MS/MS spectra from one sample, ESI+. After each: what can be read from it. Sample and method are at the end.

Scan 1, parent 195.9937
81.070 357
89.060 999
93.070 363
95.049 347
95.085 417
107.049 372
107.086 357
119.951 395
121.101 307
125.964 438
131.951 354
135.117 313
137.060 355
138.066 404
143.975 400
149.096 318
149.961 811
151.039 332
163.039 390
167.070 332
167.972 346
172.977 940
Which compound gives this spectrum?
Probably not a sample metabolite as such: iron adduct ion, FeC6H8N2O2+. This scan alone may not settle the call. It comes off at 11 s.

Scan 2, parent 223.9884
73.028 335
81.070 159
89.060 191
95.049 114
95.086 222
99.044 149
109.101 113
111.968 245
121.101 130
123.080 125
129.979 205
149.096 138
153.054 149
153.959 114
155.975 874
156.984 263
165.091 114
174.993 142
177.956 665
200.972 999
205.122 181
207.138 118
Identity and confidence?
Likely inorganic or metal-containing ion. This scan alone may not settle the call. It comes off at 11 s.

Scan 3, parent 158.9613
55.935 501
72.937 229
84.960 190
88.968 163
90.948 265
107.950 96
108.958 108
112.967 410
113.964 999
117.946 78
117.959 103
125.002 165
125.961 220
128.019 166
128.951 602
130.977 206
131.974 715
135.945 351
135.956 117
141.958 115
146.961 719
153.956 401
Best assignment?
Likely inorganic or metal-containing ion. It comes off at 14 s.

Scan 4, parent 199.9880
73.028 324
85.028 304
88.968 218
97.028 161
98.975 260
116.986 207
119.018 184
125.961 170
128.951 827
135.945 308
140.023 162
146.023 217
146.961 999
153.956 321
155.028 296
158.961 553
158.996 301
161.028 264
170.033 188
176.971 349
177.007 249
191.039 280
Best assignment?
Probably not a sample metabolite as such: iron adduct ion, FeC5H8N2O3+. This scan alone may not settle the call. It comes off at 14 s.

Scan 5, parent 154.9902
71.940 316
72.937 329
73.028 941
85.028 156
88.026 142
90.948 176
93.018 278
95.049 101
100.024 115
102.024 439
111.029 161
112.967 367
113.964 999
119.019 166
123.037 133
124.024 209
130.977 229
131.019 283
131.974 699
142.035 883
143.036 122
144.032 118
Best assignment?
Probably not a sample metabolite as such: iron adduct ion, FeC4H7N2O+. This scan alone may not settle the call. It comes off at 14 s.

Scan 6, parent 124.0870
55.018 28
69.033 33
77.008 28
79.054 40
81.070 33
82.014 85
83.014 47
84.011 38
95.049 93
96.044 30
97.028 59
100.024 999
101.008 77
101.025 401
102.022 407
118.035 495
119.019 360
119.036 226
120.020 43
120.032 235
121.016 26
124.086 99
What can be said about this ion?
Ion formula probably C6H10N3+. This spectrum alone may not be enough to confirm it. Much of the strong signal is not assigned to this ion. It comes off at 14 s.

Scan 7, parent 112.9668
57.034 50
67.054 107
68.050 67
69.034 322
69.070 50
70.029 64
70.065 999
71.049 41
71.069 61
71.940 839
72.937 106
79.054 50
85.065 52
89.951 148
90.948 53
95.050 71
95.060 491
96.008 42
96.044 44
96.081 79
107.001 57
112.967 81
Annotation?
Unknown. It comes off at 15 s.

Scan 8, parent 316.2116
57.070 20
81.070 16
84.081 31 C5H10N+
85.065 44 C5H9O+
99.044 19
102.091 84 C5H12NO+
115.039 34 C5H7O3+
123.117 47 C9H15+
144.066 21
159.065 142 C7H11O4+
176.092 212 C7H14NO4+
184.170 15
214.963 18
216.123 731 C10H18NO4+
217.126 45
260.149 18
316.212 999 C16H30NO5+ precursor
Identity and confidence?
Tentatively COC(=O)CCC(=O)OCCN1C(C)(C)CC(O)CC1(C)C (C16H29NO5, [M+H]+). It comes off at 16 s.
Candidates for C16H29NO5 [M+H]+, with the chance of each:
  COC(=O)CCC(=O)OCCN1C(C)(C)CC(O)CC1(C)C, p=66%
  C=C(CC(=O)OC)OOCCN1C(C)(C)CC(O)CC1(C)C, p=6%
  COC(=O)CCC(=O)OCCN1C(C)(C)CCC(O)C1(C)C, p=3%
  other, p=25%

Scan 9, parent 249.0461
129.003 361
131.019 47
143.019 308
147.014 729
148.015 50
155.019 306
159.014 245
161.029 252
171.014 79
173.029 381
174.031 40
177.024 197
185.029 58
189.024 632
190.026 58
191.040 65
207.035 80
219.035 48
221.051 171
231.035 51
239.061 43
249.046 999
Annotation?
Neutral losses: CO to 221.051, C2H2O to 207.035, C2H4O2 to 189.024. It comes off at 16 s.

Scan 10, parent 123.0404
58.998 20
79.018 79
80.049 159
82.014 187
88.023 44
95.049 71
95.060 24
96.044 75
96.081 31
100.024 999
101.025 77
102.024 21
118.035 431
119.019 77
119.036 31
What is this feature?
Probably not a sample metabolite as such: magnesium adduct ion, MgC4H7N2O+. It comes off at 16 s.

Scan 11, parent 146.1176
60.056 33
60.081 82 C3H10N+ (C4H6O2 lost)
84.044 22
84.081 39
86.060 75 C4H8NO+ (C3H8O lost)
87.044 999 C4H7O2+ (C3H9N lost)
88.047 34
104.071 41 C4H10NO2+ (C3H6 lost)
128.082 30
130.050 25
130.086 20
146.117 234 C7H16NO2+ precursor
Annotation?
Tentatively Deoxycarnitine, C[N+](C)(C)CCCC(=O)O (C7H16NO2, [M]+). It comes off at 17 s.
Candidates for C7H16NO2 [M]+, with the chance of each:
  Deoxycarnitine, C[N+](C)(C)CCCC(=O)O, p=64%
  Acetylcholine, CC(=O)OCC[N+](C)(C)C, p=16%
  other, p=20%

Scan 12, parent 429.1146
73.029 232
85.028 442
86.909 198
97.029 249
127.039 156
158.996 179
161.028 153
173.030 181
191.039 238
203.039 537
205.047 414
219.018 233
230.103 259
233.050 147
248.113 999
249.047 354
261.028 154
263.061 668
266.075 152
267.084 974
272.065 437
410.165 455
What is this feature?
Fragments with one fitting formula: 127.039 C6H7O3+, 97.029 C5H5O2+, 85.028 C4H5O2+, 73.029 C3H5O2+. It comes off at 17 s.

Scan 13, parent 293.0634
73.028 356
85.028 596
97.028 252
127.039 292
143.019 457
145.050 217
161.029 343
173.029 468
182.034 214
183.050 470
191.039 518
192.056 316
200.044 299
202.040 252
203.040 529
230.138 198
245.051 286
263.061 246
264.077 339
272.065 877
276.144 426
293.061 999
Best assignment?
Fragments with one fitting formula: 145.050 C6H9O4+, 127.039 C6H7O3+, 97.028 C5H5O2+, 85.028 C4H5O2+, 73.028 C3H5O2+. It comes off at 17 s.

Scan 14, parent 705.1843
85.028 17 C4H5O2+
127.039 10 C6H7O3+
191.039 17
200.044 14
261.027 7
272.065 40 C13H13NaO5+•
279.039 7
281.071 29
321.049 18
334.067 7
353.091 19
362.097 81 C16H19NaO8+•
363.059 15
363.100 12
381.071 14
423.081 68
424.088 8
443.124 8 C12H27O17+
543.132 173 C21H28NaO15+
544.135 24
585.134 17
705.184 999 C27H38NaO20+ precursor
Annotation?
Ion formula probably C27H38NaO20+. This scan alone may not settle the call. It comes off at 17 s.

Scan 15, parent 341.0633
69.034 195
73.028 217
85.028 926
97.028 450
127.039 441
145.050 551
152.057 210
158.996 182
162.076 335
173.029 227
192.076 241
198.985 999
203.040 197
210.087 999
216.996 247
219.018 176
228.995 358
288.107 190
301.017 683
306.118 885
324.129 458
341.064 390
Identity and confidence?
Fragments with one fitting formula: 162.076 C6H12NO4+, 145.050 C6H9O4+, 127.039 C6H7O3+, 97.028 C5H5O2+, 85.028 C4H5O2+, 73.028 C3H5O2+, 69.034 C4H5O+. It comes off at 18 s.

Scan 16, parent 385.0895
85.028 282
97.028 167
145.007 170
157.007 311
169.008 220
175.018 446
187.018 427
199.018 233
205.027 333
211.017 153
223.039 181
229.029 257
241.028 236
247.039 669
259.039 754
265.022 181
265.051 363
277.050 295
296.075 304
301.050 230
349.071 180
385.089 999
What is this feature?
Neutral losses: C6H12O6 to 205.027. Fragments with one fitting formula: 97.028 C5H5O2+, 85.028 C4H5O2+. It comes off at 18 s.

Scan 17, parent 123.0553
67.054 10 C5H7+ (CN2O lost)
79.054 6
80.049 65 C5H6N+ (HNCO lost)
81.070 10
95.049 33
95.086 8
96.044 31 C5H6NO+ (HCN lost)
96.081 5
100.024 19
106.029 5 C6H4NO+ (NH3 lost)
118.035 10
123.055 999 C6H7N2O+ precursor
Which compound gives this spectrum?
Likely Nicotinamide, NC(=O)c1cccnc1 (C6H6N2O, [M+H]+). Class: Pyridines and derivatives. It comes off at 19 s.
Candidates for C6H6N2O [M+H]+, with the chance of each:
  Nicotinamide, NC(=O)c1cccnc1, p=82%
  other, p=18%

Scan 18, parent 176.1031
60.045 83 C2H6NO+
60.056 85
70.065 398 C4H8N+
84.960 283
86.060 108 C4H8NO+ (C2H6N2O2 lost)
87.044 135 C4H7O2+ (C2H7N3O lost)
97.065 252
102.970 86
113.060 81
113.071 370 C5H9N2O+ (CH5NO2 lost)
113.964 80
115.087 146 C5H11N2O+ (CH3NO2 lost)
116.071 193 C5H10NO2+ (CH4N2O lost)
118.086 115 C5H12NO2+ (CH2N2O lost)
125.002 222
128.023 100
128.951 90
130.086 205
141.091 273
146.961 135
159.076 999 C6H11N2O3+ (NH3 lost)
176.104 126 C6H14N3O3+ precursor
What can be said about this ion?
[M+H]+ of C6H13N3O3; a weak lead is Citrulline, NC(=O)NCCCC(N)C(=O)O or something close to it. Class: Carboxylic acids and derivatives. It comes off at 22 s.
Candidates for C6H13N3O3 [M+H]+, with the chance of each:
  Citrulline, NC(=O)NCCCC(N)C(=O)O, p=35%
  amino (2S)-2,6-diamino-6-oxohexanoate, NOC(=O)C(N)CCCC(N)=O, p=4%
  other, p=61%

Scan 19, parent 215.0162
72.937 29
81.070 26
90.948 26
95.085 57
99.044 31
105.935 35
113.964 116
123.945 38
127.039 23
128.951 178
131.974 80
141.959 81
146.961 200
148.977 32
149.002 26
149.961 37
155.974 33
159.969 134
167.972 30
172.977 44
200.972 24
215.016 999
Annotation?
The ion is C6H8NaO7+. This ion alone may not settle the call. It comes off at 22 s.

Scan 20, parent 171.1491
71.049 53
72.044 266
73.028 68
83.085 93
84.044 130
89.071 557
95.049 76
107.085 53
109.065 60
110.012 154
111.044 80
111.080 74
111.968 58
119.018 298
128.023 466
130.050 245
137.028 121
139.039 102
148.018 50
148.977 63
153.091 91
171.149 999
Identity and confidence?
Likely formula C9H18N2O ([M+H]+, ion C9H19N2O+). It comes off at 22 s.

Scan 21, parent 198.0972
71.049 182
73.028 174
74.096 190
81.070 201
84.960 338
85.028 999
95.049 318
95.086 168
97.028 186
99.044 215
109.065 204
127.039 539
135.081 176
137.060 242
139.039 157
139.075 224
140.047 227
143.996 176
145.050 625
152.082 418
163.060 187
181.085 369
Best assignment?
Likely formula C6H12O6 ([M+NH4]+, ion C6H16NO6+). It comes off at 22 s.

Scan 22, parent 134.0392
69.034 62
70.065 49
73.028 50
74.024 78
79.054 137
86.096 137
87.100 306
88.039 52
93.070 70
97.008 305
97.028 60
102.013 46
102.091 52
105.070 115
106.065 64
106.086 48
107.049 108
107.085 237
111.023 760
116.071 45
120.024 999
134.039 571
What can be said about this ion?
Unknown. It comes off at 22 s.

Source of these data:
MS platform: Q Exactive
Run type: blank
Method: C18 positive ESI Q Exactive Plus
Dataset: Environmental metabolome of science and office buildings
